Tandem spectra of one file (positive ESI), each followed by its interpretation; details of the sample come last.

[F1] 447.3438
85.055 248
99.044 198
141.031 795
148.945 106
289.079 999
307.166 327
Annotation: Best ion formula, uncertain: C28H47O4+. This scan alone may not settle the call. Some main peaks are unassigned, so the spectrum may be mixed. Retention 54.6 min.

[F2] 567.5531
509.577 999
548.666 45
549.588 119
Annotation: Reads as inorganic or metal-containing ion. Confidence 0.65. Retention 54.3 min.

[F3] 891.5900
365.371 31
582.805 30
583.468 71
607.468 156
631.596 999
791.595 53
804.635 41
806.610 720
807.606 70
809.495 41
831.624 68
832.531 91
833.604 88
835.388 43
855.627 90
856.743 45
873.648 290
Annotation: Best ion formula, uncertain: C47H88O13P+. This ion alone may not settle the call. Retention 53.8 min.

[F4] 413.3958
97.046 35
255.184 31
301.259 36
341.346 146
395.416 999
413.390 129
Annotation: Best ion formula, uncertain: C26H53O3+. This scan alone may not settle the call. Some main peaks are unassigned, so the spectrum may be mixed. Retention 54.7 min.

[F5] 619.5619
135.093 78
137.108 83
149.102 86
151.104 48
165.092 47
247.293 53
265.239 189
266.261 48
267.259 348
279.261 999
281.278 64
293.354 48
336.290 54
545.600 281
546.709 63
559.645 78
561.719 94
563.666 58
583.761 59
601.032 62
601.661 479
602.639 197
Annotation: The ion is C40H75O4+. This scan alone may not settle the call. Retention 54.5 min.

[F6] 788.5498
146.981 399 C2H5NaO4P+
184.073 137
279.267 95 C19H35O+
583.506 79
603.533 46
605.489 430
729.480 999 C41H71NaO7P+ (loss of C3H9N)
730.485 73
788.554 151 precursor
Annotation: Likely the lipid PC O-36:5 (C44H80NO7P, [M+Na]+). Confidence 0.90. Retention 54.8 min.

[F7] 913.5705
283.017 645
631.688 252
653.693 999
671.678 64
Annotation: Best ion formula, uncertain: C47H87NaO13P+. Some main peaks are unassigned, so the spectrum may be mixed. Retention 54.4 min.

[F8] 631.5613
93.069 75 C7H9+
95.085 536 C7H11+
97.064 82 C6H9O+
97.101 197 C7H13+
107.085 77 C8H11+
109.101 390 C8H13+
111.116 108 C8H15+
119.085 69 C9H11+
121.101 145 C9H13+
123.116 211 C9H15+
133.101 85 C10H13+
135.116 90 C10H15+
137.132 103 C10H17+
147.116 80 C11H15+
151.148 51 C11H19+
161.132 116 C12H17+
175.148 66 C13H19+
267.267 100 C18H35O+
273.257 107 C20H33+
341.304 917 C21H41O3+
395.314 111 C24H43O4+
631.564 999 precursor
Annotation: Ion C41H75O4+, likely [M+H-H2O]+ of C41H76O5; structure open. Likely class: Glycerolipids. Confidence 0.91. Retention 54.6 min.

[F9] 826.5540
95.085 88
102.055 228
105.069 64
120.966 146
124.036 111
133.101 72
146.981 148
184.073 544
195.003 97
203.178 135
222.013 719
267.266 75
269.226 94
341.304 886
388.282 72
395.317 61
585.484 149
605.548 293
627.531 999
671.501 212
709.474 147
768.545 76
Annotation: By mass alone: 133.101 C10H13+, 105.069 C8H9+, 102.055 C4H8NO2+, 95.085 C7H11+. Retention 54.1 min.

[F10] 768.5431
95.085 32
146.981 999 C2H5NaO4P+
184.073 462
340.292 37
453.236 34
563.502 524
585.484 849
627.524 146
709.476 284 C38H71NaO8P+ (loss of C3H9N)
768.552 113 precursor
Annotation: Best ion formula, uncertain: C41H80NNaO8P+. Confidence 0.74. Retention 54.0 min.

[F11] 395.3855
95.085 188 C7H11+
97.101 134 C7H13+
103.075 48 C5H11O2+
109.101 147 C8H13+
111.116 86 C8H15+
121.101 29
123.116 100 C9H15+
125.096 32
125.132 36
135.116 42 C10H15+
137.132 54 C10H17+
139.111 43 C9H15O+
149.132 42 C11H17+
153.127 38 C10H17O+
163.148 35
167.142 31
305.320 33
321.314 31
323.330 61 C22H43O+ (loss of C4H8O)
341.340 937 C22H45O2+ (loss of C4H6)
342.343 69
395.387 999 precursor
Annotation: Best ion formula, uncertain: C26H51O2+. Confidence 0.89. Retention 54.5 min.

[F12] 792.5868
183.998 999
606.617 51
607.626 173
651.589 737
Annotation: Best ion formula, uncertain: C46H83NO7P+. This scan alone may not settle the call. Retention 54.6 min.

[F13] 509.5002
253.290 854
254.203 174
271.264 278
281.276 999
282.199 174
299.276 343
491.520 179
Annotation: The ion is C32H65N2O2+. This scan alone may not settle the call. Some main peaks are unassigned, so the spectrum may be mixed. Retention 54.3 min.

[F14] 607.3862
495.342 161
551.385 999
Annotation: Best ion formula, uncertain: C38H56O4P+. This scan alone may not settle the call. Some main peaks are unassigned, so the spectrum may be mixed. Retention 54.4 min.

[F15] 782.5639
184.029 999 C8H9O3P+•
598.619 78
599.616 40
721.609 50
722.588 513
723.591 231
Annotation: Best ion formula, uncertain: C44H81NO8P+. Likely class: Glycerophospholipids. Confidence 0.80. Retention 53.7 min.

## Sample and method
Sample origin: Homo sapiens
Mass spectrometer: LTQ Orbitrap Velos
Preparation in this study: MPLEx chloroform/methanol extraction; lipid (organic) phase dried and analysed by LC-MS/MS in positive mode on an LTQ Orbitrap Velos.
Time: 24 hours
Treatment: MERS-CoV delta16 mutant infection
Method: lipidomics, positive mode
Material: Calu-3 2B4 cells
Project: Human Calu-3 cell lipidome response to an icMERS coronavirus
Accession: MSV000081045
